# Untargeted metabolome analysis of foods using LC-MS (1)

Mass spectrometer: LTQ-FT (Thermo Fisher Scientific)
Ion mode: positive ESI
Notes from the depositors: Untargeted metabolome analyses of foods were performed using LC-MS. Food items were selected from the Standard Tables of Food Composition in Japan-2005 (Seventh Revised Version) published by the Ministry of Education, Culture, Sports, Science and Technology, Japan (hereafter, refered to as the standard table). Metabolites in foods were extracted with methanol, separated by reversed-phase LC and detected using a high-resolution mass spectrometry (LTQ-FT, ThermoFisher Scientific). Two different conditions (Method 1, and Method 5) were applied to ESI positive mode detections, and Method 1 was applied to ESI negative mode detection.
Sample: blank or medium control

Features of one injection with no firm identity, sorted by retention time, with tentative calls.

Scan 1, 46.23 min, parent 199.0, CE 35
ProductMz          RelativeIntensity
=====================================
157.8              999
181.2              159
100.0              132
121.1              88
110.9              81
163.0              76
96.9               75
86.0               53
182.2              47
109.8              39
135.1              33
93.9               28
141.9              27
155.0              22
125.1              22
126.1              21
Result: Reads as inorganic or metal-containing ion. (p = 0.65) The spectrum may be mixed.

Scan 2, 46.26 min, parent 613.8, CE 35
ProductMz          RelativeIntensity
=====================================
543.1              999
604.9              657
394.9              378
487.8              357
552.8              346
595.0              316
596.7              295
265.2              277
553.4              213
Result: Reads as inorganic or metal-containing ion. (p = 0.65) The spectrum may be mixed.

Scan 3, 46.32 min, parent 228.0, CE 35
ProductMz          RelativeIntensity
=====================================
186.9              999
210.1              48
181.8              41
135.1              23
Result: Reads as inorganic or metal-containing ion. (p = 0.65)

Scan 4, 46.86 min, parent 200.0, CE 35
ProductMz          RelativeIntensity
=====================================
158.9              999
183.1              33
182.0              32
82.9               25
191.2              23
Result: Reads as inorganic or metal-containing ion. (p = 0.65) The spectrum may be mixed.

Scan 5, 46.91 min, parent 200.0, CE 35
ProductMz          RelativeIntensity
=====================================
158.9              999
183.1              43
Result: Reads as inorganic or metal-containing ion. (p = 0.65)

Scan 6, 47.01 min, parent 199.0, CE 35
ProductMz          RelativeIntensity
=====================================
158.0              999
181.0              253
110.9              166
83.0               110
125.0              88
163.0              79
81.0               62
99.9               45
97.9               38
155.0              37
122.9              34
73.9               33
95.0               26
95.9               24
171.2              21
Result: Reads as inorganic or metal-containing ion. (p = 0.65)

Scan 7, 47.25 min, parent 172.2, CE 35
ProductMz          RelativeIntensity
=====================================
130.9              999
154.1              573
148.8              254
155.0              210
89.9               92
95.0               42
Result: Ion formula probably C10H22NO+.

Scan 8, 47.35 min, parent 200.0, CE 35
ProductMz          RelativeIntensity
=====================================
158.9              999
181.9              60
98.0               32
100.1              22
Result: Reads as inorganic or metal-containing ion. (p = 0.65)

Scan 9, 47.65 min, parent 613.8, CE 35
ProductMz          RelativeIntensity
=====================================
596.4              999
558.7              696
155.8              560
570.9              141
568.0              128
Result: Reads as inorganic or metal-containing ion. (p = 0.65) The spectrum may be mixed.

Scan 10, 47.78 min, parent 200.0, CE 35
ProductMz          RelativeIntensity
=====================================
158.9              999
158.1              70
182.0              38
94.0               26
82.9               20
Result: Reads as inorganic or metal-containing ion. (p = 0.65)

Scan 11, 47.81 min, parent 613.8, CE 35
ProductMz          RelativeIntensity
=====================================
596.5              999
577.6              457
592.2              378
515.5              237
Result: Reads as inorganic or metal-containing ion. (p = 0.65) The spectrum may be mixed.

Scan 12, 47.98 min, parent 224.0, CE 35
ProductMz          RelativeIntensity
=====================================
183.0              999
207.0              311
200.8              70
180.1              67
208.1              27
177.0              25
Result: Reads as inorganic or metal-containing ion. (p = 0.65) The spectrum may be mixed.

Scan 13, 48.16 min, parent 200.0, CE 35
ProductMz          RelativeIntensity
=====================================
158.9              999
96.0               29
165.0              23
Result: Reads as inorganic or metal-containing ion. (p = 0.65)

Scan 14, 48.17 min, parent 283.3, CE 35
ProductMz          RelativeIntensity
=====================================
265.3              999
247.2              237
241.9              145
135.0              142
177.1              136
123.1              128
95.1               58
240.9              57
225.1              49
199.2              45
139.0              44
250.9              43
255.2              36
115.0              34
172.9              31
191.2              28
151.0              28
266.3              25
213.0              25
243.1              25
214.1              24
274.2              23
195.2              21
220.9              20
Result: Ion formula probably C18H35O2+. (p = 0.85)

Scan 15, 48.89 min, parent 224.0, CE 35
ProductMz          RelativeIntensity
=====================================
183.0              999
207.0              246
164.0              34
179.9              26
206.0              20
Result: Reads as inorganic or metal-containing ion. (p = 0.65) The spectrum may be mixed.

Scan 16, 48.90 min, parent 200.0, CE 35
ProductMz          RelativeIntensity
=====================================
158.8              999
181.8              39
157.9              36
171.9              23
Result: Reads as inorganic or metal-containing ion. (p = 0.65)

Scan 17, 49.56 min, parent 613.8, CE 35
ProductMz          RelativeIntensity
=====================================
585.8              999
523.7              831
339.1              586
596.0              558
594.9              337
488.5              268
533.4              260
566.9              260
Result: Reads as inorganic or metal-containing ion. (p = 0.65)

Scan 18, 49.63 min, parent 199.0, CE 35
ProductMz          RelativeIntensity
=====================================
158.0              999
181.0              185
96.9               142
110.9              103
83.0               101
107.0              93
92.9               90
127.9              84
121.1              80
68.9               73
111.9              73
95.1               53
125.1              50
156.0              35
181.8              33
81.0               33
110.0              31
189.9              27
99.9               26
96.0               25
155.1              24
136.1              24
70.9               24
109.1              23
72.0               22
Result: Reads as inorganic or metal-containing ion. (p = 0.65) The spectrum may be mixed.

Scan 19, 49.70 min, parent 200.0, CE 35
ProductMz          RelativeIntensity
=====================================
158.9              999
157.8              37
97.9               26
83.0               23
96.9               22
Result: Reads as inorganic or metal-containing ion. (p = 0.65)
